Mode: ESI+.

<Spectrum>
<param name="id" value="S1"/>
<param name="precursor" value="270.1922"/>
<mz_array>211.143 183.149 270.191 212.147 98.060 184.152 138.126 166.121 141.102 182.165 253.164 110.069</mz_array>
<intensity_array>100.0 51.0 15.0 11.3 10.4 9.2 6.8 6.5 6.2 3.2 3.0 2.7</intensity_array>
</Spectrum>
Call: [M+H]+ of C12H23N5O2; a weak lead is cyclo(L-Leu-Arg), CC(C)CC1NC(=O)C(CCCNC(=N)N)NC1=O or something close to it. Class: Carboxylic acids and derivatives. RT 3.2 min.
Peak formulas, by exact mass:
- 270.191 precursor
- 211.143 C11H19N2O2+ (CH5N3 lost)
- 183.149 C10H19N2O+ (C2H5N3O lost)
- 166.121 C10H16NO+
- 141.102 C7H13N2O+
- 138.126 C9H16N+
- 98.060 C5H8NO+
Possible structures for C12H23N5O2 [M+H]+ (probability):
- cyclo(L-Leu-Arg), CC(C)CC1NC(=O)C(CCCNC(=N)N)NC1=O, p=36%
- CCC(C)C1NC(=O)C(CCCNC(=N)N)NC1=O (in silico), p=8%
- other, p=56%

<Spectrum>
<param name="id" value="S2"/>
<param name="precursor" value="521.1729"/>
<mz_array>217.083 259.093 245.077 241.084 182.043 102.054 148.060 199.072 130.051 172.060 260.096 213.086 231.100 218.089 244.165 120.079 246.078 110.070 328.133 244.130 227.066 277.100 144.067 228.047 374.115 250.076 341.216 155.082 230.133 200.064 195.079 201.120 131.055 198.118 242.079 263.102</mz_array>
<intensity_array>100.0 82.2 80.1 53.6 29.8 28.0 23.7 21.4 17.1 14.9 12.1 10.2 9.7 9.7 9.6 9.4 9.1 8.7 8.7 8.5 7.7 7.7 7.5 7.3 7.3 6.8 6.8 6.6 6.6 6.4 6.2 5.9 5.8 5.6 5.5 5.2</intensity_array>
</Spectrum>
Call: C19H29N4O13+; most likely C19H28N4O13 as [M+H]+. No structure assigned. RT 3.2 min.
Peak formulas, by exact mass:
- 328.133 C10H22N3O9+
- 263.102 C13H15N2O4+
- 259.093 C13H13N3O3+•
- 244.165 C11H22N3O3+
- 231.100 C14H15O3+
- 227.066 C9H11N2O5+
- 217.083 C11H11N3O2+•
- 213.086 C9H13N2O4+
- 199.072 C11H9N3O+•
- 182.043 C6H6N4O3+•
- 172.060 C7H10NO4+
- 155.082 C7H11N2O2+
- 148.060 C5H10NO4+
- 130.051 C8H6N2+•
- 110.070 C5H8N3+
- 102.054 C4H8NO2+
Possible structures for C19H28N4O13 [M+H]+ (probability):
- NC(CC(=O)O)C(=O)NC(CCC(=O)O)C(=O)NC(CCC(=O)O)C(=O)NC(CCC(=O)O)C(=O)O (in silico), p=9%
- NC(CC(=O)O)C(=O)NC(CCC(=O)O)C(=O)NC(CCC(=O)NC(CCC(=O)O)C(=O)O)C(=O)O (in silico), p=3%
- other, p=88%

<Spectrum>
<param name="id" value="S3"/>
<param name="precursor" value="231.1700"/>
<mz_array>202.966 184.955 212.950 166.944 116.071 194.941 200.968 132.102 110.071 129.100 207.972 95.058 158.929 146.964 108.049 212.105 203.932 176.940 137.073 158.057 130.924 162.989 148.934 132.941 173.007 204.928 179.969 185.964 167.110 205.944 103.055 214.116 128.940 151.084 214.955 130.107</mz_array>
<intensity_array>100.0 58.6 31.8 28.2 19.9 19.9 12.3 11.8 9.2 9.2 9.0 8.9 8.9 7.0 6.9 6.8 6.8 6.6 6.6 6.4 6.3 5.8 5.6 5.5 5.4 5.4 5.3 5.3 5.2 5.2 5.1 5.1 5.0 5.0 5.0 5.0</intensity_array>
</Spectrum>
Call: Reads as inorganic or metal-containing ion. RT 3.2 min.

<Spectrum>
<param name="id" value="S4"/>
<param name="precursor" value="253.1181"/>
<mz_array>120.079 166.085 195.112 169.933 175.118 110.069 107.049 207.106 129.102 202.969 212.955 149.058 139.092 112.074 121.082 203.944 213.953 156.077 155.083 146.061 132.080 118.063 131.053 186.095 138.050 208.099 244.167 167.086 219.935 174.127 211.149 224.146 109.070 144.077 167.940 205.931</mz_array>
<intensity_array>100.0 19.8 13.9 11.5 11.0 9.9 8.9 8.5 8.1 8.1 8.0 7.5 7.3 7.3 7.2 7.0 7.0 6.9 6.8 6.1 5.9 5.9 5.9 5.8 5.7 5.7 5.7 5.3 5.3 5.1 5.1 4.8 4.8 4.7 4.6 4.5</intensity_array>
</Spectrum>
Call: C12H17N2O4+; most likely C12H16N2O4 as [M+H]+. No structure assigned. Class: Carboxylic acids and derivatives. RT 3.3 min.
Peak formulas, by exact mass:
- 195.112 C10H15N2O2+ (C2H2O2 lost)
- 166.085 C9H12NO2+ (C3H5NO2 lost)
- 132.080 C9H10N+
- 129.102 C6H13N2O+
- 120.079 C8H10N+
- 112.074 C6H10NO+
- 107.049 C7H7O+

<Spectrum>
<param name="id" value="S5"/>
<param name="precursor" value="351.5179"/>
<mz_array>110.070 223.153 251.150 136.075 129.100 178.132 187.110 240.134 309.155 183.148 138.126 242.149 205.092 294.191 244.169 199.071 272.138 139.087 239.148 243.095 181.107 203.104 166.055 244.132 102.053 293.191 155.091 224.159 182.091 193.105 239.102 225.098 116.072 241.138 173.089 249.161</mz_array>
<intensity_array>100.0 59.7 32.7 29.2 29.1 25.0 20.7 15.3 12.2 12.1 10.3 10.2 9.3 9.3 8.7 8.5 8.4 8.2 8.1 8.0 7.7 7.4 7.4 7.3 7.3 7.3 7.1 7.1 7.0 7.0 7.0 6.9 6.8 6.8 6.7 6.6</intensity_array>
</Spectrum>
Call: Fragments with one fitting formula: 136.075 C8H10NO+, 110.070 C5H8N3+. Possible markers: 136.075 (tyrosine immonium), 110.070 (histidine immonium). RT 3.3 min.

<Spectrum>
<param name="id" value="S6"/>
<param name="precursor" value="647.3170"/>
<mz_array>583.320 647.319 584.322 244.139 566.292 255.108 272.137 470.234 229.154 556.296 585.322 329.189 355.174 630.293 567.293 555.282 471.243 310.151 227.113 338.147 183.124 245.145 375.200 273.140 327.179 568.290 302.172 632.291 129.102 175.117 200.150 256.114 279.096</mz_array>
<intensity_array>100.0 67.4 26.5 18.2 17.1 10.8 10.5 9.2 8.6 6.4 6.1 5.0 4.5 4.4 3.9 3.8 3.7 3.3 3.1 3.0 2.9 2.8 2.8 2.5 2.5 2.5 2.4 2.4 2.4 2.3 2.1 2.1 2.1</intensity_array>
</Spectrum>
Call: Ion formula probably C26H47N8O9S+. RT 3.3 min.

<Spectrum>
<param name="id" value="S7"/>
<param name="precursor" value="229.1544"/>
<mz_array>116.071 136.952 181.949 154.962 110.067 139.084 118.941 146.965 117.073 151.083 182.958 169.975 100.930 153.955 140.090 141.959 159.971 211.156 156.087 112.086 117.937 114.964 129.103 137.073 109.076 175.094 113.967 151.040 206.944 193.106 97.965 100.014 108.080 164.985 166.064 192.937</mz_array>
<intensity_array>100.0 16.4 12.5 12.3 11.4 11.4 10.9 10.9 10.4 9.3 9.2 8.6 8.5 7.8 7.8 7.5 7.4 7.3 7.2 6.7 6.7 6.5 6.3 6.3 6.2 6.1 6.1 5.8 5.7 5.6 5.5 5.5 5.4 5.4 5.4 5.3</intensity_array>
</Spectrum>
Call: C11H21N2O3+; most likely C11H20N2O3 as [M+H]+. No structure assigned. A better scan would help confirm this. RT 3.4 min.
Peak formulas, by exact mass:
- 116.071 C5H10NO2+
- 109.076 C6H9N2+
- 108.080 C7H10N+

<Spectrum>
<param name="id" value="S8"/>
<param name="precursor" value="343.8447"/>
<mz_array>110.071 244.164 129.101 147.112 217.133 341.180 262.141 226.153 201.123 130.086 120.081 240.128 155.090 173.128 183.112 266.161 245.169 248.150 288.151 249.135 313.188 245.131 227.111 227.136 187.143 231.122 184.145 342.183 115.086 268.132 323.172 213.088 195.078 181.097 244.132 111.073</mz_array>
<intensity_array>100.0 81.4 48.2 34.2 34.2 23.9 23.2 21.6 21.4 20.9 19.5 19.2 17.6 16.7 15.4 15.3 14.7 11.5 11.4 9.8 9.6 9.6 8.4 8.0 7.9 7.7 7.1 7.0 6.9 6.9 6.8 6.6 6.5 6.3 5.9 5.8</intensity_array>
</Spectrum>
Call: Fragments with one fitting formula: 130.086 C6H12NO2+, 120.081 C8H10N+, 115.086 C5H11N2O+, 110.071 C5H8N3+. Possible markers: 120.081 (phenylalanine immonium), 110.071 (histidine immonium). RT 3.4 min.

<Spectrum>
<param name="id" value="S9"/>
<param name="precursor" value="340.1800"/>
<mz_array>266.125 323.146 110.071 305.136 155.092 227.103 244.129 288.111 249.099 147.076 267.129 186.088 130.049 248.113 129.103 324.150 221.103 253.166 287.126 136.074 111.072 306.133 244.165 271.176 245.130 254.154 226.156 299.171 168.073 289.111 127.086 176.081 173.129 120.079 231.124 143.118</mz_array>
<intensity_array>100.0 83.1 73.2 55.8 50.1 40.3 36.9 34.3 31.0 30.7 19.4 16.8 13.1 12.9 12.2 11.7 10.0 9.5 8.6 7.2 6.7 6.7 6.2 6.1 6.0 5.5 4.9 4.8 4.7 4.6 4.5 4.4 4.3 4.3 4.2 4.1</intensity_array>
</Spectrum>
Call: Fragments with one fitting formula: 155.092 C6H11N4O+, 130.049 C5H8NO3+, 110.071 C5H8N3+. Possible markers: 110.071 (histidine immonium). RT 3.4 min.

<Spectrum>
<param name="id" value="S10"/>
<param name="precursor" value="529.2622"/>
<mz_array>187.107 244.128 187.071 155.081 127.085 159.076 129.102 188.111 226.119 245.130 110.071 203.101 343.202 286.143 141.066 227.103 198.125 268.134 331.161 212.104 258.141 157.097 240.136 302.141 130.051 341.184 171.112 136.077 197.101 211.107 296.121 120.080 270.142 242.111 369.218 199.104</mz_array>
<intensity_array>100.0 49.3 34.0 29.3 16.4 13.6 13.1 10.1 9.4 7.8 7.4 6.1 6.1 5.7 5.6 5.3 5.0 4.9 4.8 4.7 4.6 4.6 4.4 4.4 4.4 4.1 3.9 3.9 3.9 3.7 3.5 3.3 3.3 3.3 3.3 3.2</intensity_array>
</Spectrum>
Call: Ion formula probably C22H37N6O9+. RT 3.5 min.
Peak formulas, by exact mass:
- 343.202 C20H27N2O3+
- 341.184 C20H25N2O3+
- 286.143 C17H20NO3+
- 258.141 C6H20N5O6+
- 244.128 C10H18N3O4+
- 227.103 C11H11N6+
- 203.101 C8H15N2O4+
- 187.107 C8H15N2O3+
- 187.071 C7H11N2O4+
- 159.076 C6H11N2O3+
- 157.097 C7H13N2O2+
- 155.081 C7H11N2O2+
- 141.066 C6H9N2O2+
- 129.102 C6H13N2O+
- 127.085 C6H11N2O+
- 110.071 C5H8N3+
Possible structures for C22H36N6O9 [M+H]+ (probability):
- CC(NC(=O)C1CCCN1C(=O)CNC(=O)C(NC(=O)C(CCC(=O)O)NC(=O)CN)C(C)C)C(=O)O (in silico), p=12%
- other, p=88%

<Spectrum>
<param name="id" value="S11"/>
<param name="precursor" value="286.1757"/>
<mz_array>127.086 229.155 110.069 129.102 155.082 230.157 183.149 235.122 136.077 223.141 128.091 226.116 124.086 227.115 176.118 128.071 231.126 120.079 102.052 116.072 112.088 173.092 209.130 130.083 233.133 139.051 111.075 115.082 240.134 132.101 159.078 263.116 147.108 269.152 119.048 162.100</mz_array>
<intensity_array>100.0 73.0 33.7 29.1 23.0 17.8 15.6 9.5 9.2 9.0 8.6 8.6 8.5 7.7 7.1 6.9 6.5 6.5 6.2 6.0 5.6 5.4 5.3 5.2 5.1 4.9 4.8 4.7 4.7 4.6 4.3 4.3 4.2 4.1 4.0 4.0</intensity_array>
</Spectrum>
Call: C13H24N3O4+; most likely C13H23N3O4 as [M+H]+. No structure assigned. RT 3.6 min.

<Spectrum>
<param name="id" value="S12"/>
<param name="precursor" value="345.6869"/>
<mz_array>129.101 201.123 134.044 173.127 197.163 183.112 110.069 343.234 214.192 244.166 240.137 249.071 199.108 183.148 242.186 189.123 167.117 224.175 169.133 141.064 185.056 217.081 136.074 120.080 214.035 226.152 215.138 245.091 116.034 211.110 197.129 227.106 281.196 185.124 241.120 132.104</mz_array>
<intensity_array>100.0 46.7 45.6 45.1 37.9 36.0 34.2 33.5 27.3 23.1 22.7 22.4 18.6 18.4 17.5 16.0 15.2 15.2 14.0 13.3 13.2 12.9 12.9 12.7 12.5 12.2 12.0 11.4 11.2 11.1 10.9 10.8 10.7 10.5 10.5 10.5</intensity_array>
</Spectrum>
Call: Fragments with one fitting formula: 120.080 C8H10N+, 116.034 C4H6NO3+. RT 3.6 min.

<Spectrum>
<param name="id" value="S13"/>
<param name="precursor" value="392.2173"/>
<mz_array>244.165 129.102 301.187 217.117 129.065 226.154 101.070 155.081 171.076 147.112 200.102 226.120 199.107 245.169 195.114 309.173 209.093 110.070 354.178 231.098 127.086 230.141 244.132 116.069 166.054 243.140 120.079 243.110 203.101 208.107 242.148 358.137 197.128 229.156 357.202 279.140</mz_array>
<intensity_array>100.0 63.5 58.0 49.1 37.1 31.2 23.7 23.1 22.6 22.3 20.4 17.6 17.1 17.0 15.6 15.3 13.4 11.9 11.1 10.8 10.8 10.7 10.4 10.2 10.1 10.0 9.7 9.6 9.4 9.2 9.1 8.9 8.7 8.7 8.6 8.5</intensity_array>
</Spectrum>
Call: Ion formula probably C20H30N3O5+. The call may need more than this one scan. RT 3.6 min.
Peak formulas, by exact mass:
- 244.165 C11H22N3O3+
- 244.132 C15H18NO2+
- 242.148 C11H20N3O3+
- 231.098 C12H13N3O2+•
- 230.141 C14H18N2O+•
- 226.154 C11H20N3O2+
- 226.120 C12H18O4+•
- 217.117 C9H17N2O4+
- 209.093 C13H11N3+•
- 208.107 C10H14N3O2+
- 203.101 C8H15N2O4+
- 200.102 C8H14N3O3+
- 199.107 C9H15N2O3+
- 197.128 C10H17N2O2+
- 171.076 C7H11N2O3+
- 155.081 C7H11N2O2+
- 147.112 C6H15N2O2+
- 129.102 C6H13N2O+
- 129.065 C5H9N2O2+
- 127.086 C6H11N2O+
- 120.079 C8H10N+
- 116.069 C5H10NO2+
- 110.070 C5H8N3+
- 101.070 C4H9N2O+

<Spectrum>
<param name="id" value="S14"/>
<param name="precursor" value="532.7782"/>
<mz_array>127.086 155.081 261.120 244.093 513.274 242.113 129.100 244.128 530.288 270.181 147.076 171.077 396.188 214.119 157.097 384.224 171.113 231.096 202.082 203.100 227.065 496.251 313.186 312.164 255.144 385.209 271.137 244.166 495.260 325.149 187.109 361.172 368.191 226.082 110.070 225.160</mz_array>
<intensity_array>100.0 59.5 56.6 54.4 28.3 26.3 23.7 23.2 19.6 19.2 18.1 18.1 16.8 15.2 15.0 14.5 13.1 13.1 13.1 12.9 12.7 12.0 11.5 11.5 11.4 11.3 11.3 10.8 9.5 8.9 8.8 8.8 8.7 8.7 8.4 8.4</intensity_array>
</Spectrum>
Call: Fragments with one fitting formula: 157.097 C7H13N2O2+, 155.081 C7H11N2O2+. RT 3.6 min.

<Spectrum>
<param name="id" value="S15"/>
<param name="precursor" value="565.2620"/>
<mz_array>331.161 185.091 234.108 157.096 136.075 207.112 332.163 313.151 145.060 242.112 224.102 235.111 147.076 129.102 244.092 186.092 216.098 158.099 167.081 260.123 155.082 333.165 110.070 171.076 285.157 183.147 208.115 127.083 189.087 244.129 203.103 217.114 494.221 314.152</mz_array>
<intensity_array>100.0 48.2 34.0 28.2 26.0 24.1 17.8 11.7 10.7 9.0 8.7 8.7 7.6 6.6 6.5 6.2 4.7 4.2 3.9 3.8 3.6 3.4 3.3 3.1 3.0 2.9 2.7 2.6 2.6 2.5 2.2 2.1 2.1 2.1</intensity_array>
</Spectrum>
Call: C25H37N6O9+; most likely C25H36N6O9 as [M+H]+. No structure assigned. Class: Polypeptides. RT 3.6 min.
Peak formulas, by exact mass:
- 331.161 C13H23N4O6+
- 244.092 C9H14N3O5+
- 242.112 C10H16N3O4+
- 234.108 C8H16N3O5+
- 224.102 C10H14N3O3+
- 207.112 C11H15N2O2+
- 185.091 C8H13N2O3+
- 157.096 C7H13N2O2+
- 147.076 C5H11N2O3+
- 145.060 C5H9N2O3+
- 136.075 C8H10NO+
- 129.102 C6H13N2O+
Possible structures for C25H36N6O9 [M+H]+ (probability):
- CC(N)C(=O)NC(Cc1ccc(O)cc1)C(=O)N1CCCC1C(=O)NC(CO)C(=O)NCC(=O)NC(C)C(=O)O (in silico), p=11%
- other, p=89%

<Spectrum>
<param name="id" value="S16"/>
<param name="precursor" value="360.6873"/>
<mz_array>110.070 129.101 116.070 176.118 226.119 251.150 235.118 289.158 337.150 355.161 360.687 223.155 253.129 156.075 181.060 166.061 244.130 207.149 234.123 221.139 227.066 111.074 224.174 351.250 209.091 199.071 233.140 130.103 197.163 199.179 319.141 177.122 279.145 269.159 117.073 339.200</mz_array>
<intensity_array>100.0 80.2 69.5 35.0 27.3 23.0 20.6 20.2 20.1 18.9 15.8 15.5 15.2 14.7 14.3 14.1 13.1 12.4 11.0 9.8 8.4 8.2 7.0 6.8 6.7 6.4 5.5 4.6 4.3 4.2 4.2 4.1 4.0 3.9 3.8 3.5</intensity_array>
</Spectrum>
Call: Fragments with one fitting formula: 156.075 C6H10N3O2+, 116.070 C5H10NO2+, 110.070 C5H8N3+. Possible markers: 110.070 (histidine immonium). RT 3.6 min.

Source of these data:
Sample origin: Staphylococcus aureus
Mass spectrometer: maXis
Strain: JE2
Treatment: monoculture
Medium: BHI broth, anaerobic
Material: culture supernatant
Time: day 8
Extract: methanol-water (4:1)
Title: C.acnes and S.aureus BHI coculture
MassIVE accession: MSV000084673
